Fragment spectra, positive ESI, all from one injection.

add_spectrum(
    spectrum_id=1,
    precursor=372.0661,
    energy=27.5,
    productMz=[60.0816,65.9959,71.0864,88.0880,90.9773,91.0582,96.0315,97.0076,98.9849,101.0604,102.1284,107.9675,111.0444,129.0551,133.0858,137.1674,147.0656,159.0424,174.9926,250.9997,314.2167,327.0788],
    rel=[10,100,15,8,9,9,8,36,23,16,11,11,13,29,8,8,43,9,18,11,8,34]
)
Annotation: By mass alone: 147.0656 C6H11O4+, 133.0858 C6H13O3+, 129.0551 C6H9O3+, 111.0444 C6H7O2+, 102.1284 C6H16N+, 101.0604 C5H9O2+. The spectrum may be mixed. RT 594 s.

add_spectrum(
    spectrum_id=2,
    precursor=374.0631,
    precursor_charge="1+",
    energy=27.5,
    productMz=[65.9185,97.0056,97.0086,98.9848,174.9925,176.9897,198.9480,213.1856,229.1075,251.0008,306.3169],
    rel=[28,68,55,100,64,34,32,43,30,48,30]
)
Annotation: Reads as inorganic or metal-containing ion. A better scan would help confirm this. Estimated probability 0.78. RT 594 s.

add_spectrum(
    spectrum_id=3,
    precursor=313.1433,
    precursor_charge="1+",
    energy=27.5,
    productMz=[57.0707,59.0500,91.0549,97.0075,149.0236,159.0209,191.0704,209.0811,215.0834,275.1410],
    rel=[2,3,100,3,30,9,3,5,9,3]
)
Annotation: [M+H]+ of C19H20O4; probably Benzyl butyl phthalate, CCCCOC(=O)c1ccccc1C(=O)OCc1ccccc1 or a near isomer. Class: Benzene and substituted derivatives. Estimated probability 0.83. RT 596 s.
Peak assignments: 91.0549 C7H7+; 149.0236 C8H5O3+; 209.0811 C11H13O4+
Candidates for C19H20O4 [M+H]+, with the chance of each: Benzyl butyl phthalate, CCCCOC(=O)c1ccccc1C(=O)OCc1ccccc1, p=83%; none of these, p=17%

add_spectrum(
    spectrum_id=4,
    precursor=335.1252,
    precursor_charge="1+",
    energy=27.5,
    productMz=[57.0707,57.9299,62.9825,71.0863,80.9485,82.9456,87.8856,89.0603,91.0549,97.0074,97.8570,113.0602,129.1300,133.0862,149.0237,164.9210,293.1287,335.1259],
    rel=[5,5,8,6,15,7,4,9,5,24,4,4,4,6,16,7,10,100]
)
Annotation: Ion formula C19H20NaO4+; adduct and structure open. Another ion of the same compound would help confirm this. RT 596 s.

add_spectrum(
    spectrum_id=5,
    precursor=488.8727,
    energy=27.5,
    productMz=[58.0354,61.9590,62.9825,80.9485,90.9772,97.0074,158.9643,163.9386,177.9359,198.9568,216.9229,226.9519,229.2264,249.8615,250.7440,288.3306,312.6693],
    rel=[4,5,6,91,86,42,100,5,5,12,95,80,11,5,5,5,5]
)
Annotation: Reads as inorganic or metal-containing ion. Estimated probability 0.80. RT 596 s.

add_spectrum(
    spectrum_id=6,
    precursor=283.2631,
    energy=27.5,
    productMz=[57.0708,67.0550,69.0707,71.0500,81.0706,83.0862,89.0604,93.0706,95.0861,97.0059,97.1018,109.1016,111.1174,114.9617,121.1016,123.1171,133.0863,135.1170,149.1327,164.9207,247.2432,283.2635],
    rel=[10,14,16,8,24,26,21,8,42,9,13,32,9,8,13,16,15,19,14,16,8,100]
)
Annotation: Ion C18H35O2+, likely [M+H]+ of C18H34O2; structure open. Estimated probability 0.79. RT 597 s.
Peak assignments: 57.0708 C4H9+; 67.0550 C5H7+; 69.0707 C5H9+; 71.0500 C4H7O+; 81.0706 C6H9+; 83.0862 C6H11+; 93.0706 C7H9+; 95.0861 C7H11+; 97.1018 C7H13+; 109.1016 C8H13+; 111.1174 C8H15+; 121.1016 C9H13+; 123.1171 C9H15+; 135.1170 C10H15+; 149.1327 C11H17+; 247.2432 C18H31+ (loss of 2 H2O); 283.2635 precursor

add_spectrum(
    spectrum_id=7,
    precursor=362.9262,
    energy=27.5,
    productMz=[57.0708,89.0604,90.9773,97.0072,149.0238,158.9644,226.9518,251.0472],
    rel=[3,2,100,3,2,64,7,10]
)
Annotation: Likely salt cluster ion: C5H5O10Na6+. Estimated probability 0.94. RT 598 s.

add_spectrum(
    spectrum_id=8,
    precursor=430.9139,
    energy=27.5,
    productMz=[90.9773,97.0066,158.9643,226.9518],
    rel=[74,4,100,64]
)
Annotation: Likely salt cluster ion: C6H6O12Na7+. Estimated probability 0.84. RT 598 s.

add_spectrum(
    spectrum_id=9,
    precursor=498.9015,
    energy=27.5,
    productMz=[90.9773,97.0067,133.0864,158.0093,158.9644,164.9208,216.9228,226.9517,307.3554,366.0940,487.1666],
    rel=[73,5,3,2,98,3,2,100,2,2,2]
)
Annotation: Likely salt cluster ion: C7H3O10F6Na6+. Estimated probability 0.96. RT 598 s.

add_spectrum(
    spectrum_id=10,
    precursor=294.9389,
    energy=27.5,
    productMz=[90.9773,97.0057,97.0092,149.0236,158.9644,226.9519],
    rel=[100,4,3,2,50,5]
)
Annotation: Reads as inorganic or metal-containing ion. Estimated probability 0.80. RT 598 s.

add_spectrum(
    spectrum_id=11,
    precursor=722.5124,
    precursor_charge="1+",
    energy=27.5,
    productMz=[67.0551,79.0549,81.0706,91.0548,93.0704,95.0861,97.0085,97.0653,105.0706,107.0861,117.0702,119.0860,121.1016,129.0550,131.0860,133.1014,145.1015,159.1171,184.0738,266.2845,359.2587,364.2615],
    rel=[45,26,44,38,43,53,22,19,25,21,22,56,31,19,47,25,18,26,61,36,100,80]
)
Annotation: Best ion formula, uncertain: C41H73NO7P+. Class: Glycerophospholipids. Estimated probability 0.89. RT 598 s.
Peak assignments: 67.0551 C5H7+; 79.0549 C6H7+; 81.0706 C6H9+; 91.0548 C7H7+; 93.0704 C7H9+; 95.0861 C7H11+; 97.0653 C6H9O+; 105.0706 C8H9+; 107.0861 C8H11+; 117.0702 C9H9+; 119.0860 C9H11+; 121.1016 C9H13+; 129.0550 C6H9O3+; 131.0860 C10H11+; 133.1014 C10H13+; 145.1015 C11H13+; 159.1171 C12H15+; 184.0738 C5H15NO4P+; 266.2845 C18H36N+; 359.2587 C23H35O3+; 364.2615 C18H39NO4P+

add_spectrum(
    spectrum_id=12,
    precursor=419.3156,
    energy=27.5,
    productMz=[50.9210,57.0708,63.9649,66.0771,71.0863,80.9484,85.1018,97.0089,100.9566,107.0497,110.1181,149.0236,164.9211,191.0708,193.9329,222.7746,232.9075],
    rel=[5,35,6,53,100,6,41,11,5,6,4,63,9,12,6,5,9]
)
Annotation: By mass alone: 107.0497 C7H7O+, 85.1018 C6H13+. RT 599 s.

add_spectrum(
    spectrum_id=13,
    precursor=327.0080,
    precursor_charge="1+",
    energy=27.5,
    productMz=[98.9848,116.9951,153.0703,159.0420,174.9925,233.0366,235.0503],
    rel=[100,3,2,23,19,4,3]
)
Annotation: Best ion formula, uncertain: C9H19Cl3O4P+. RT 600 s.

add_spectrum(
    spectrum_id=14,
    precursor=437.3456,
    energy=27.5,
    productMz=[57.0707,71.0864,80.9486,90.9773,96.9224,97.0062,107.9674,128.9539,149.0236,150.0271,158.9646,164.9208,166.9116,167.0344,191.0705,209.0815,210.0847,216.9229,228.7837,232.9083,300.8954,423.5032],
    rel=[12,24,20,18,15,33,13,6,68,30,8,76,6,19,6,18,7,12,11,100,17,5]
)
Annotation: Ion formula C26H46NO4+; adduct and structure open. The selected precursor is its M+1 isotope peak. RT 601 s.

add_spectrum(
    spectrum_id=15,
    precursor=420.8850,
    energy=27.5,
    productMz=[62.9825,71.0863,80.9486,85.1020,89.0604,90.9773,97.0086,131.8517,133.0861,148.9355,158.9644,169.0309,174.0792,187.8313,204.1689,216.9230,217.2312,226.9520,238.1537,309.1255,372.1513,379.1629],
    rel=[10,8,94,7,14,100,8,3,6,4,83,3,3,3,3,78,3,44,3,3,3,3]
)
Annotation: Reads as inorganic or metal-containing ion. Estimated probability 0.80. RT 601 s.

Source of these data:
Species: Homo sapiens
MS platform: Thermo Q Exactive Orbitrap
Treatment: adipogenic differentiation cocktail
Time: day 0
Material: Adipocyte spheroids
Extract: ACN phase
Method: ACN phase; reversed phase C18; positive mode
Strain: TERT-hWA
Study: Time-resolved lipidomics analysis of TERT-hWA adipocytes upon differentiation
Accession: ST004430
